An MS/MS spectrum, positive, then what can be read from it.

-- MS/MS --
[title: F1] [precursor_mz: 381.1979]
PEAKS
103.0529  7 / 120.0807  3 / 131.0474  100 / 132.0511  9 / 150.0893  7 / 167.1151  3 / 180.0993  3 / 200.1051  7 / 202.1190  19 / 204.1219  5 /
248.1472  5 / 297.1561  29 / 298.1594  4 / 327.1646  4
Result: Likely formula C19H28N2O6 ([M+H]+, ion C19H29N2O6+). A better scan would help confirm this. It comes off at 3.2 min.
Possible structures for C19H28N2O6 [M+H]+ (probability): O=C(C=Cc1ccccc1)NCCCCNCC(=O)C(O)C(O)C(O)CO (in silico) 15% | not listed 85%
Fragment ions: m/z 103.0529 C8H7+ | m/z 131.0474 C9H7O+ | m/z 150.0893 C9H12NO+ | m/z 200.1051 C13H14NO+ | m/z 248.1472 C11H22NO5+ | m/z 297.1561 C18H21N2O2+ (loss of CH8O4)

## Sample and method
Source given for the study: food metagenome
MS platform: maXis
Preparation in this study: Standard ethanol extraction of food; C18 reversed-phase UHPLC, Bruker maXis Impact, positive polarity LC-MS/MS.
Method: C18 RP-UHPLC, maXis Impact, positive LC-MS/MS
Extract: ethanol
Material: Peanut_butter
Study: GFOP - Food - Plate13 complex
Tags: Global FoodOmics, GFOP, food, complex foods, metabolome, microbiome
Repository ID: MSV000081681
